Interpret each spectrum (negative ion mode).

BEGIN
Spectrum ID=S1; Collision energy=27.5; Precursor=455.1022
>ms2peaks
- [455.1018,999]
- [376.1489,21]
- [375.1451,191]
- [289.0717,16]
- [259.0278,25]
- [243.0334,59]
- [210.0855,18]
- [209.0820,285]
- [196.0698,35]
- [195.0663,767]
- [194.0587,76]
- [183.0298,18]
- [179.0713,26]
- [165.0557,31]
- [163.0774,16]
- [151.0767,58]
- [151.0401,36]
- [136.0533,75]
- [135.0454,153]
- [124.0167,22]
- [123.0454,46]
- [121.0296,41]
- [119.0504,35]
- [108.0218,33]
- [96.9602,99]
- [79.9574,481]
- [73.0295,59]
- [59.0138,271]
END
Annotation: Mass differences fit SO3 to 375.1451. Ranked ion formulas (unconfirmed): C20H23O10S- 0.88. Top candidate: [M-H]- of C20H24O10S. If C20H23O10S-: peaks explained: 375.1451 C20H23O7-, 243.0334 C10H11O5S-, 209.0820 C11H13O4-, 195.0663 C10H11O4-, 165.0557 C9H9O3-, 151.0767 C9H11O2-, 151.0401 C8H7O3-, 135.0454 C8H7O2-, 123.0454 C7H7O2-, 121.0296 C7H5O2-, 119.0504 C8H7O-, 96.9602 HO4S-, 73.0295 C3H5O2-, 59.0138 C2H3O2-. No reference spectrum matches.

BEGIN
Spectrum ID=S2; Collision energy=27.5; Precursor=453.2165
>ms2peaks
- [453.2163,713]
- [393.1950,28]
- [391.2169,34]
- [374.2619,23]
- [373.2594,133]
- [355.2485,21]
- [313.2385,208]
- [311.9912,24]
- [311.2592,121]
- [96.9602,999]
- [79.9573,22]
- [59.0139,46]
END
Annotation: Mass differences fit SO3 to 373.2594. Ranked ion formulas (unconfirmed): C20H37O9S- 0.27. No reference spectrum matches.

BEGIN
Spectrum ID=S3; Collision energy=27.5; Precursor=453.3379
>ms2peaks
- [453.3376,999] "C30H45O3- (precursor)"
- [393.3145,5]
- [235.1344,8] "C14H19O3-"
- [207.1028,18] "C12H15O3-"
END
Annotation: Best ion formula, uncertain: C30H45O3-. (p = 0.51).

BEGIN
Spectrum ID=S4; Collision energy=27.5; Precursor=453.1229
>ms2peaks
- [453.1230,999] "C21H25O9S- (precursor)"
- [423.2906,16]
- [373.0942,46] "C19H17O8- (C2H8OS lost)"
- [343.0471,60]
- [259.0279,53] "C10H11O6S- (C11H14O3 lost)"
- [244.0360,17]
- [243.0334,317] "C10H11O5S-"
- [229.0169,103]
- [194.0898,21]
- [193.0871,565] "C11H13O3-"
- [179.0708,87] "C10H11O3-"
- [178.0637,730] "C10H10O3-•"
- [164.0470,45]
- [163.0769,99] "C10H11O2-"
- [163.0402,618] "C9H7O3-"
- [149.0607,56] "C9H9O2-"
- [148.0532,57]
- [135.0454,49] "C8H7O2-"
- [123.0447,18]
- [97.0657,18]
- [96.9602,42] "HO4S-"
- [79.9575,781]
- [61.9883,23]
END
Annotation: Best ion formula, uncertain: C21H25O9S-. (p = 0.69).

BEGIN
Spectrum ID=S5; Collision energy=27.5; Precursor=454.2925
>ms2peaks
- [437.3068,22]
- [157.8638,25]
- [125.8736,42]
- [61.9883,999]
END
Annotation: Ranked ion formulas (unconfirmed): C23H40N3O6- 0.19. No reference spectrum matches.

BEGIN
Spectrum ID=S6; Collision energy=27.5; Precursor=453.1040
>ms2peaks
- [453.1041,999] "C20H21O12- (precursor)"
- [327.0719,18] "C14H15O9- (C6H6O3 lost)"
- [313.0569,100] "C13H13O9- (C7H8O3 lost)"
- [297.0619,22] "C13H13O8- (C7H8O4 lost)"
- [285.0629,11]
- [183.0300,31] "C8H7O5-"
- [170.0178,11]
- [169.0143,388] "C7H5O5-"
- [168.0067,64] "C7H4O5-•"
- [151.0039,64]
- [141.0194,14]
- [140.0118,45] "C6H4O4-•"
- [139.0402,75] "C7H7O3-"
- [139.0039,46]
- [136.9885,23]
- [127.0036,12]
- [125.0246,370] "C6H5O3-"
- [124.0167,230] "C6H4O3-•"
- [123.0090,178]
- [113.0243,13]
- [111.0088,27] "C5H3O3-"
- [107.0139,83]
- [101.0248,13]
- [97.0295,11]
- [95.0138,22] "C5H3O2-"
- [85.0295,17] "C4H5O2-"
- [79.0188,12]
- [71.0139,36] "C3H3O2-"
END
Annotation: Tentatively COc1cc(O)cc(OC2OC(COC(=O)c3cc(O)c(O)c(O)c3)C(O)C(O)C2O)c1 or a related isomer (C20H22O12, [M-H]-). Class: Organooxygen compounds. (p = 0.52).

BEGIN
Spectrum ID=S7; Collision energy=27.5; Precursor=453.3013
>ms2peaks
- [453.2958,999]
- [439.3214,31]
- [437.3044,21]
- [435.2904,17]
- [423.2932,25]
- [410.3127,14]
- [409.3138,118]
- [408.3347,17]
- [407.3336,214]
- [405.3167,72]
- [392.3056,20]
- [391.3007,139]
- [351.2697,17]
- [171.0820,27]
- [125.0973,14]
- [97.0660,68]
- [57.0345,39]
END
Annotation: Small ions: 125.0973 C8H13O-, 97.0660 C6H9O-, 57.0345 C3H5O-. No confident formula. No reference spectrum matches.

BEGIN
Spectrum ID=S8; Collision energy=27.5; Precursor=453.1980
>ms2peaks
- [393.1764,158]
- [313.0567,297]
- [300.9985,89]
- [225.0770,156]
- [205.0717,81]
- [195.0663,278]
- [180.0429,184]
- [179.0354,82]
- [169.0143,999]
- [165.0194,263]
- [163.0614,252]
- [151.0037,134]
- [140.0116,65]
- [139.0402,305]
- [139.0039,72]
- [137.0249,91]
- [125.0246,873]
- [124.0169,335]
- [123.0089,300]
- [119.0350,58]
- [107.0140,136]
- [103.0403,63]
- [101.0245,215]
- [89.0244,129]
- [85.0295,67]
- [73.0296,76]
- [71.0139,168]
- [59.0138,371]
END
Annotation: Mass differences fit C2H4O2 to 393.1764. Small ions: 163.0614 C6H11O5-, 139.0402 C7H7O3-, 125.0246 C6H5O3-, 119.0350 C4H7O4-, 103.0403 C4H7O3-, 101.0245 C4H5O3-, 89.0244 C3H5O3-, 85.0295 C4H5O2-, 73.0296 C3H5O2-, 71.0139 C3H3O2-, 59.0138 C2H3O2-. No confident formula. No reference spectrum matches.

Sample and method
Species named by the depositors: Callistemon rigidus
Mass spectrometer: Q Exactive
Dataset: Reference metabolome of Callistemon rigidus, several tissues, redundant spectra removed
